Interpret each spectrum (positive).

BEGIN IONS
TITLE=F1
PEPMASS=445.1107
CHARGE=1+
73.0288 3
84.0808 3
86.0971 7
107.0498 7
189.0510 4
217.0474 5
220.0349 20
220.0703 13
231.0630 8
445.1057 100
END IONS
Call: Small ions: 107.0498 C7H7O+, 86.0971 C5H12N+, 84.0808 C5H10N+, 73.0288 C3H5O2+. Observed at 660 s.

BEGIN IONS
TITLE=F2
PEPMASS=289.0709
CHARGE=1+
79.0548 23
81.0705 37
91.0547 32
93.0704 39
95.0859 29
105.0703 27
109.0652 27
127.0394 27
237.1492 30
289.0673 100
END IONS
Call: Candidate ion formulas, none certain: C15H13O6+ (85% of fragment height). Top candidate: [M+H]+ of C15H12O6. If C15H13O6+: fragment formulas: 127.0394 C6H7O3+, 109.0652 C7H9O+, 105.0703 C8H9+, 93.0704 C7H9+, 91.0547 C7H7+, 79.0548 C6H7+. Observed at 658 s.

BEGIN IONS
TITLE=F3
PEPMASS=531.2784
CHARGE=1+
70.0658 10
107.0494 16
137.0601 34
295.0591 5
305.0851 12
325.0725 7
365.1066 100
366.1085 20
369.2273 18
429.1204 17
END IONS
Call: Precursor loses C6H10O5 to 369.2273. Small ions: 107.0494 C7H7O+, 70.0658 C4H8N+. Observed at 657 s.

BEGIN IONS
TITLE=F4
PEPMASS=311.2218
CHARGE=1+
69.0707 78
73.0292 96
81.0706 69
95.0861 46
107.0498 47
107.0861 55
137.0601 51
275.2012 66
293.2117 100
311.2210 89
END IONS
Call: Precursor loses H2O to 293.2117, 2 H2O to 275.2012. Small ions: 107.0861 C8H11+, 107.0498 C7H7O+, 95.0861 C7H11+, 81.0706 C6H9+, 73.0292 C3H5O2+. Observed at 663 s.

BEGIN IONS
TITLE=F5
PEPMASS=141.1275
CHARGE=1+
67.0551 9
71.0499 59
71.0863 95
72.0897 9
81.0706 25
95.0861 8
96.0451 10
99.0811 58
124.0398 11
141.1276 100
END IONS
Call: C9H17O+; most likely C9H16O as [M+H]+. No structure assigned. Estimated probability 0.73. Observed at 662 s.
Assigned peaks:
  67.0551: C5H7+ (C4H10O lost)
  71.0499: C4H7O+ (C5H10 lost)
  71.0863: C5H11+ (C4H6O lost)
  81.0706: C6H9+ (C3H8O lost)
  95.0861: C7H11+ (C2H6O lost)
  99.0811: C6H11O+ (C3H6 lost)
  141.1276: C9H17O+ precursor
Candidates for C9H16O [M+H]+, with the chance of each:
  1-Nonen-4-one, C=CCC(=O)CCCCC: 12%
  other: 88%

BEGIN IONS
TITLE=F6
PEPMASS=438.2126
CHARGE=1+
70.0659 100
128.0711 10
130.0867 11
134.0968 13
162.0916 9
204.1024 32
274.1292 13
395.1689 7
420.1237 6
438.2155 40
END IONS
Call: Small ions: 162.0916 C10H12NO+, 134.0968 C9H12N+, 130.0867 C6H12NO2+, 128.0711 C6H10NO2+. Observed at 662 s.

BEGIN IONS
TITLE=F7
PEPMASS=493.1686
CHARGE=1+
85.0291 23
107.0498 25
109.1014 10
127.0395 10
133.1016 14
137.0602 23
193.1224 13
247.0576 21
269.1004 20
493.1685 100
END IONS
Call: Small ions: 137.0602 C8H9O2+, 133.1016 C10H13+, 127.0395 C6H7O3+, 109.1014 C8H13+, 107.0498 C7H7O+, 85.0291 C4H5O2+. Observed at 660 s.

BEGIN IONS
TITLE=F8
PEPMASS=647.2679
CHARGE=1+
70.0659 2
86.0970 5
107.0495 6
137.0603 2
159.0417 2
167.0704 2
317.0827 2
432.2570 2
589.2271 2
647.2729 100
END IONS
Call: Small ions: 137.0603 C8H9O2+, 107.0495 C7H7O+, 86.0970 C5H12N+, 70.0659 C4H8N+. Observed at 663 s.

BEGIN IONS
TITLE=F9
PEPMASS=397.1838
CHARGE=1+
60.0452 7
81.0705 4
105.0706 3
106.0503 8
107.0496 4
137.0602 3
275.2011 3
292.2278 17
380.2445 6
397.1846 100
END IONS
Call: Small ions: 137.0602 C8H9O2+, 107.0496 C7H7O+, 106.0503 C3H8NO3+, 105.0706 C8H9+, 81.0705 C6H9+. Observed at 660 s.

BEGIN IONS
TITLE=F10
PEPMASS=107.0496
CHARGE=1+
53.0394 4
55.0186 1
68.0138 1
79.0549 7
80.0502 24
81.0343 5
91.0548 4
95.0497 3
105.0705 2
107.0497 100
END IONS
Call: Ion formula C7H7O+; adduct and structure open. Observed at 658 s.

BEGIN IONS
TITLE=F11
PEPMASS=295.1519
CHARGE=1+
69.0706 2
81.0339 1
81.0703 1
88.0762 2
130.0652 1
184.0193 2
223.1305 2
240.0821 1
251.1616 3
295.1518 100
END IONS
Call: Ion formula C14H24NaO5+; adduct and structure open. This ion alone may not settle the call. Observed at 661 s.

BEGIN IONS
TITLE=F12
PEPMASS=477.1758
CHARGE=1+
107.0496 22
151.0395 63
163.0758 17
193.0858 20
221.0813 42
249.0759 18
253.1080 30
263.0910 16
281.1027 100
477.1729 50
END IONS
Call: Tentative composition C24H29O10+. Estimated probability 0.79. Observed at 657 s.
Assigned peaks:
  107.0496: C7H7O+
  151.0395: C8H7O3+
  163.0758: C10H11O2+
  193.0858: C11H13O3+
  221.0813: C12H13O4+
  249.0759: C13H13O5+
  253.1080: C13H17O5+
  281.1027: C14H17O6+
  477.1729: C24H29O10+ precursor

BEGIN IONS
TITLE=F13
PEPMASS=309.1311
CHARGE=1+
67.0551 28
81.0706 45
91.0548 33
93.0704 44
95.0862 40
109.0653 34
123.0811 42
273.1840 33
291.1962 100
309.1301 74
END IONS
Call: Small ions: 123.0811 C8H11O+, 109.0653 C7H9O+, 95.0862 C7H11+, 93.0704 C7H9+, 91.0548 C7H7+, 81.0706 C6H9+. Observed at 658 s.

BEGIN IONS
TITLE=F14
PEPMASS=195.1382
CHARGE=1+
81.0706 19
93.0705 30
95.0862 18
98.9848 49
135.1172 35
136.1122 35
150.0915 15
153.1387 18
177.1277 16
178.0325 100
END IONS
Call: Ion formula C12H19O2+; adduct and structure open. Much of the strong signal is not assigned to this ion. Observed at 662 s.

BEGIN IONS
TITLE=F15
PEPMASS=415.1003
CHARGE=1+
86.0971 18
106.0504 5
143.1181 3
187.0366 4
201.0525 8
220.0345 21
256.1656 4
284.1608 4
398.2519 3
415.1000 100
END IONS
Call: Small ions: 143.1181 C7H15N2O+, 106.0504 C3H8NO3+, 86.0971 C5H12N+. Observed at 659 s.

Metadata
Species: Cyrtopodium glutiniferum
Instrument: Q Exactive Plus
Preparation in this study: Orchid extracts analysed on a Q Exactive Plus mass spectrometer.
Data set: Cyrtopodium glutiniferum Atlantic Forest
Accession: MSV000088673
